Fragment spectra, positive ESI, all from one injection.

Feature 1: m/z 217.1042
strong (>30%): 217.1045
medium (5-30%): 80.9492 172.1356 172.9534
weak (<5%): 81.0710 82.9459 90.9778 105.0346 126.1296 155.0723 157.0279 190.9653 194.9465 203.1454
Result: Small ions: 81.0710 C6H9+. It comes off at 4.7 min.

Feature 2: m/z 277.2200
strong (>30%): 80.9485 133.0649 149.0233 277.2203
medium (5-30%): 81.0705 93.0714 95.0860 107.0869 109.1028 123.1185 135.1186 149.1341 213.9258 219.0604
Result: No annotation. It comes off at 4.7 min.

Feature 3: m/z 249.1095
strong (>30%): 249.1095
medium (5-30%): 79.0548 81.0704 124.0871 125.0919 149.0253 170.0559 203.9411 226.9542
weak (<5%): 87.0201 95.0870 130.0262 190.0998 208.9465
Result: Ion C12H18NaO4+, likely [M+Na]+ of C12H18O4; structure open. This ion alone may not settle the call. It comes off at 4.8 min.
Peak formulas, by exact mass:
79.0548: C6H7+ (loss of C6H11NaO4)
81.0704: C6H9+ (loss of C6H9NaO4)
249.1095: precursor

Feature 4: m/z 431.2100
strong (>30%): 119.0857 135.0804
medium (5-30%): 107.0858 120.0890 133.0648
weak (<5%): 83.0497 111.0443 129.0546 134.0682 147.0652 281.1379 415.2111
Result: Ion formula probably C24H31O7+. It comes off at 4.8 min.
Peak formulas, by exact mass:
107.0858: C8H11+
119.0857: C9H11+
129.0546: C6H9O3+
133.0648: C9H9O+
135.0804: C9H11O+

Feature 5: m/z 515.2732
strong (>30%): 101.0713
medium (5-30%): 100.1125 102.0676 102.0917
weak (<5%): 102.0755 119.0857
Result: Small ions: 101.0713 C4H9N2O+, 100.1125 C6H14N+. It comes off at 4.8 min.

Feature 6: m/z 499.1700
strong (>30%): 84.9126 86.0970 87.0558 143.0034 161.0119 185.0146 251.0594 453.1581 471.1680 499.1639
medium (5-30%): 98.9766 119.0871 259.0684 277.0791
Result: Small ions: 87.0558 C3H7N2O+, 86.0970 C5H12N+. Commonly read as 86.0970 (leucine or isoleucine immonium), though other structures fit. It comes off at 4.9 min.

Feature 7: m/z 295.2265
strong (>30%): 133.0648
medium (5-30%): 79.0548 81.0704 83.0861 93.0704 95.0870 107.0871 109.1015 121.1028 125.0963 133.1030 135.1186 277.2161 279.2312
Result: Ion C18H31O3+, likely [M+H]+ of C18H30O3; structure open. It comes off at 4.9 min.
Peak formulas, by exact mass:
79.0548: C6H7+
81.0704: C6H9+
83.0861: C6H11+
93.0704: C7H9+
109.1015: C8H13+ (loss of C10H18O3)
125.0963: C8H13O+ (loss of C10H18O2)
133.0648: C9H9O+ (loss of C9H22O2)
277.2161: C18H29O2+ (loss of H2O)

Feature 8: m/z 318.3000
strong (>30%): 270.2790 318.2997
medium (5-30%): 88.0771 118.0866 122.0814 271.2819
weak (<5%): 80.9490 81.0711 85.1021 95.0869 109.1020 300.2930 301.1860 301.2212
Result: Ion formula probably C18H40NO3+. It comes off at 4.9 min.
Peak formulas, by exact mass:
109.1020: C8H13+
118.0866: C5H12NO2+
122.0814: C4H12NO3+ (loss of C14H28)
270.2790: C17H36NO+ (loss of CH4O2)
318.2997: precursor

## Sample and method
MS platform: Q Exactive
Run type: blank
Title: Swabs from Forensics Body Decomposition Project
